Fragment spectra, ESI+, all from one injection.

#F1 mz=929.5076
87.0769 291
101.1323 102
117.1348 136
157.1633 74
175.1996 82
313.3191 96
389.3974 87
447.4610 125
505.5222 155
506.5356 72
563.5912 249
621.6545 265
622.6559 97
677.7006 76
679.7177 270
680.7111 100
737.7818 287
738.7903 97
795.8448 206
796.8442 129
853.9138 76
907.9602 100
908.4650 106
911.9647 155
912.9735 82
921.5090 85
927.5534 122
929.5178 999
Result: By mass alone: 101.1323 C7H17+. No formula scored well. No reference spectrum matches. Elutes at 577 s.

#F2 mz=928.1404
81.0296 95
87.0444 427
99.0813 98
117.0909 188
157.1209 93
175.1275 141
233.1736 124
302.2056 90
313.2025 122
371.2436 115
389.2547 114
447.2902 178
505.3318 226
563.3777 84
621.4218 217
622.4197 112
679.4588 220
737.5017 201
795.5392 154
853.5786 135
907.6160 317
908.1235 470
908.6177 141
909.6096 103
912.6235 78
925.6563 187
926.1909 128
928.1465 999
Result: By mass alone: 117.0909 C6H13O2+, 87.0444 C4H7O2+. No formula scored well. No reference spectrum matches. Elutes at 579 s.

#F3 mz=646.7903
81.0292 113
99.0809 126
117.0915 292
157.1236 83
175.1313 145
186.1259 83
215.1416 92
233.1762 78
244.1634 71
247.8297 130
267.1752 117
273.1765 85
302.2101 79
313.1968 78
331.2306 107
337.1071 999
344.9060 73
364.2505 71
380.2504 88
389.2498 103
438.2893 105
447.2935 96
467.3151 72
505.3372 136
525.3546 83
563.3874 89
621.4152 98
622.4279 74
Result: By mass alone: 117.0915 C6H13O2+, 99.0809 C6H11O+. No formula scored well. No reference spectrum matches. Elutes at 581 s.

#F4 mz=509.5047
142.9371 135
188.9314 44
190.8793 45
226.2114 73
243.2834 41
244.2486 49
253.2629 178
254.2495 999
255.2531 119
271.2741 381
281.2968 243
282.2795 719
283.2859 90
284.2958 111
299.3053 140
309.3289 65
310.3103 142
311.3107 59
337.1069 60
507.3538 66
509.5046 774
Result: The ion is C32H65N2O2+. A better scan would help confirm this. Elutes at 581 s.

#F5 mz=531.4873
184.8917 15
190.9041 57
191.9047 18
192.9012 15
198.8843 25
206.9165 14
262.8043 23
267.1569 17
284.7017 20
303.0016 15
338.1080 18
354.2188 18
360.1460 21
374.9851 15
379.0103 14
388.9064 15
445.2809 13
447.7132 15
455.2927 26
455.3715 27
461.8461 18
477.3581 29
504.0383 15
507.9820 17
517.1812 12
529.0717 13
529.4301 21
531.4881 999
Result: Tentative composition C32H64N2NaO2+. Another ion of the same compound would help confirm this. Elutes at 581 s.

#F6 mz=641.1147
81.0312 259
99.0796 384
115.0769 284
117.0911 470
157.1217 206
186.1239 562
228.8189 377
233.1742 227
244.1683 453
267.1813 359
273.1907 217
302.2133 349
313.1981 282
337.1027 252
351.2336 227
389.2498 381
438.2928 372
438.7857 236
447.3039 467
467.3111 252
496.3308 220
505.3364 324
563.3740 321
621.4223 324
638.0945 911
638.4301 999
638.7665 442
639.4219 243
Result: Tentative composition C30H25O16+. A better scan would help confirm this. Some main peaks are unassigned, so the spectrum may be mixed. Elutes at 582 s.

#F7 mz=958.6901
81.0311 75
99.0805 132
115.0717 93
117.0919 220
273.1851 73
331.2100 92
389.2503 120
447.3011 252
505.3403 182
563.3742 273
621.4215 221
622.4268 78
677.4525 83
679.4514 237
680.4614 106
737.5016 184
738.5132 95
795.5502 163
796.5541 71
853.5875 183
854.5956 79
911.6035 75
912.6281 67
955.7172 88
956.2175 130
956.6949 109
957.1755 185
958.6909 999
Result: By mass alone: 99.0805 C6H11O+. No formula scored well. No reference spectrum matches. Elutes at 583 s.

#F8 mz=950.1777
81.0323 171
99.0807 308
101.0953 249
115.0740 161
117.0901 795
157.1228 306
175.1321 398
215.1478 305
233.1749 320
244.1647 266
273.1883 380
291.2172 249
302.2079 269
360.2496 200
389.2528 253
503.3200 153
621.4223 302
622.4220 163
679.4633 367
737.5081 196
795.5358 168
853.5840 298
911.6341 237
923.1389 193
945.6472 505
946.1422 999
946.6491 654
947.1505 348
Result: By mass alone: 157.1228 C9H17O2+, 99.0807 C6H11O+. No formula scored well. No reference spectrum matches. Elutes at 583 s.

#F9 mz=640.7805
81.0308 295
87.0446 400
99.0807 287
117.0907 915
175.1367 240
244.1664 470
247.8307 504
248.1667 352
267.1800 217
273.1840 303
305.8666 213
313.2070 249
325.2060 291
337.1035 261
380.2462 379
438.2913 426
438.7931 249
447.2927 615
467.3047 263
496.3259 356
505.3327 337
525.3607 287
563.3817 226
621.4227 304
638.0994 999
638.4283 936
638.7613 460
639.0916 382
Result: By mass alone: 117.0907 C6H13O2+, 99.0807 C6H11O+, 87.0446 C4H7O2+. No formula scored well. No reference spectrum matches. Elutes at 583 s.

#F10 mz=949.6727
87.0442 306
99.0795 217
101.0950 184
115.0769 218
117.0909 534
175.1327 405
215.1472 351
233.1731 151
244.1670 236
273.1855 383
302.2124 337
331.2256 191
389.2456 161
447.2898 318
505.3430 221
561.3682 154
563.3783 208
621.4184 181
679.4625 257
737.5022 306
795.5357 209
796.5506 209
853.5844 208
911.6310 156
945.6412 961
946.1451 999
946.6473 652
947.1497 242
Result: By mass alone: 117.0909 C6H13O2+, 87.0442 C4H7O2+. No formula scored well. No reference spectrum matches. Elutes at 584 s.

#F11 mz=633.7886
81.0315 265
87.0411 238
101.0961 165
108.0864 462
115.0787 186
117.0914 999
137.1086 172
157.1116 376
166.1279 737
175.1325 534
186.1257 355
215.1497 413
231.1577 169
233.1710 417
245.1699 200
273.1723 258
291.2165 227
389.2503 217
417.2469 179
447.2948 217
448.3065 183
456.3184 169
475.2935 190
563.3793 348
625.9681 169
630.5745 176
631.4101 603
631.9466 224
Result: By mass alone: 117.0914 C6H13O2+, 101.0961 C6H13O+. No formula scored well. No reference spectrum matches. Elutes at 584 s.

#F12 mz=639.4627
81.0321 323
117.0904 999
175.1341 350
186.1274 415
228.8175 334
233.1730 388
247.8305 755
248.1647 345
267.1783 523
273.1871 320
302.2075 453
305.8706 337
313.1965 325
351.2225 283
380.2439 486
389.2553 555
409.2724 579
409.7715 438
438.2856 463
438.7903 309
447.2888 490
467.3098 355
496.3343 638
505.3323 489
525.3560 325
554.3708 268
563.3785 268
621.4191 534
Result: No formula scored well. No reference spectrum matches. Elutes at 588 s.

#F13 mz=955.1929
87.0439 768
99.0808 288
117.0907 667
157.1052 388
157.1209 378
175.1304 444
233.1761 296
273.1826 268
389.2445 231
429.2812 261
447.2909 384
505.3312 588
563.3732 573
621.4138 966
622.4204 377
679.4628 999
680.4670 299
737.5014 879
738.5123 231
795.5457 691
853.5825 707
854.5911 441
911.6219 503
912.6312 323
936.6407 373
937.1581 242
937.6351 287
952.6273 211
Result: By mass alone: 117.0907 C6H13O2+, 99.0808 C6H11O+, 87.0439 C4H7O2+. No formula scored well. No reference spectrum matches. Elutes at 590 s.

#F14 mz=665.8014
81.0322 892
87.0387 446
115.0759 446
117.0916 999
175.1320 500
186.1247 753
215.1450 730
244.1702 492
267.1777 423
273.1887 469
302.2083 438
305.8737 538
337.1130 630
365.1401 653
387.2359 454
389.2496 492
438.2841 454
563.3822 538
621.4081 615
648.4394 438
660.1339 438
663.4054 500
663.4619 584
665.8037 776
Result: Reads as inorganic or metal-containing ion. A better scan would help confirm this. Confidence 0.78. Elutes at 592 s.

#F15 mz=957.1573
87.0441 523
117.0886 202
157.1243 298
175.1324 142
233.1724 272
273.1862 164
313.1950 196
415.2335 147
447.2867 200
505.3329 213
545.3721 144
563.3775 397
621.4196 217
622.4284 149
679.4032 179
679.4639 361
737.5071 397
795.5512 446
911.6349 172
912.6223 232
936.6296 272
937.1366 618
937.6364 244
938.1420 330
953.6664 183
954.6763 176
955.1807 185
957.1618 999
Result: Tentative composition C42H37O26+. Some main peaks are unassigned, so the spectrum may be mixed. Elutes at 593 s.

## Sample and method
Source: Homo sapiens
Mass spectrometer: maXis
Material: feces
Study: Danone fermentation study
